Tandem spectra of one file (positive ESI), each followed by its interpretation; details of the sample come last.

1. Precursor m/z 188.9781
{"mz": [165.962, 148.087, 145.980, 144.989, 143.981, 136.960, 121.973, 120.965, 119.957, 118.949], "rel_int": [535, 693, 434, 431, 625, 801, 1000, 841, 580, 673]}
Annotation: Likely inorganic or metal-containing ion. Observed at 728 s.

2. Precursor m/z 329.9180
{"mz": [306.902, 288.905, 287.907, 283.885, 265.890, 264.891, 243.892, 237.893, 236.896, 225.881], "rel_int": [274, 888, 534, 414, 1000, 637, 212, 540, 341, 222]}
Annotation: Likely inorganic or metal-containing ion. Observed at 729 s.

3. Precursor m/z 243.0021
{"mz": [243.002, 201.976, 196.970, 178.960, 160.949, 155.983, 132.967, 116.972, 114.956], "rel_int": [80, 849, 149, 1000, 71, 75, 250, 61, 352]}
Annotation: Likely inorganic or metal-containing ion. Observed at 729 s.

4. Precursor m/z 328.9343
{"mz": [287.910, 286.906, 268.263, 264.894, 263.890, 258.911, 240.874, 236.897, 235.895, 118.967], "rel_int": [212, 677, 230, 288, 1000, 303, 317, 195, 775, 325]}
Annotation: Likely inorganic or metal-containing ion. Observed at 730 s.

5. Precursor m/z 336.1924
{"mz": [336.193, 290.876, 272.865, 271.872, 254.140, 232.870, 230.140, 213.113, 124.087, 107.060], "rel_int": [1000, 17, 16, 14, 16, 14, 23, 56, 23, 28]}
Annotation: Tentative composition C18H22N7+. Observed at 730 s.
Peak assignments: 336.193 C18H22N7+ precursor | 254.140 C14H16N5+ | 230.140 C12H16N5+ | 213.113 C12H13N4+ | 124.087 C6H10N3+ | 107.060 C6H7N2+
Chance of each structure for C18H21N7 [M+H]+: CC1=CC(C)=NC2N=C(CCc3nc(-c4cccnc4)cn3C)NN12, p=13% | CC1=CN=C(C)C2N=C(CCc3nc(-c4ccncc4)cn3C)NN12, p=4% | CC1=CN=C(C)C2N=C(CCc3nc(-c4cccnc4)cn3C)NN12, p=3% | something else, p=80%

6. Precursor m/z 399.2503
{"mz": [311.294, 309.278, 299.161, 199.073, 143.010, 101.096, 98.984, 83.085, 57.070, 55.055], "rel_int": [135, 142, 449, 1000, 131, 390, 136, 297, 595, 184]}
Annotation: [M+H]+ of C18H39O7P, probably Tri(butoxyethyl)phosphate, CCCCOCCOP(=O)(OCCOCCCC)OCCOCCCC. Likely class: Organic phosphoric acids and derivatives. Observed at 730 s.
Peak assignments: 299.161 C12H28O6P+ (*OP(=O)(OCCOCCCC)OCCOCCCC) | 199.073 C6H16O5P+ | 143.010 C2H8O5P+ | 101.096 C6H13O+ (*CCOCCCC) | 98.984 H4O4P+ | 83.085 C6H11+ | 57.070 C4H9+ (*CCCC) | 55.055 C4H7+
Chance of each structure for C18H39O7P [M+H]+: Tri(butoxyethyl)phosphate, CCCCOCCOP(=O)(OCCOCCCC)OCCOCCCC, p=77% | something else, p=23%

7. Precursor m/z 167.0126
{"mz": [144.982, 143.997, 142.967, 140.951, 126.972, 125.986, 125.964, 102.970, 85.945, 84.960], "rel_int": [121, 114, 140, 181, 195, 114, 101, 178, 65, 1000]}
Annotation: Likely inorganic or metal-containing ion. Observed at 731 s.

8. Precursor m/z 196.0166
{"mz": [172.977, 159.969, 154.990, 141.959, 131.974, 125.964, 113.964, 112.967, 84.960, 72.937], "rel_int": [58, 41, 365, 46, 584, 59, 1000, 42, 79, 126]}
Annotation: Likely inorganic or metal-containing ion. Observed at 731 s.

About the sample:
Source given for the study: built environment
MS platform: Q Exactive
Study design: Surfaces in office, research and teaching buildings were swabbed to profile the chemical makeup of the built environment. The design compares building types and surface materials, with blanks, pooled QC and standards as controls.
Material: metal surface swab
Setting: teaching building
Extract: 50% ethanol
Method: C18 positive ESI Q Exactive Plus
Surface location: floor_addIfOfficeOrLab
Title: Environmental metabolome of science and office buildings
Keywords: built environment
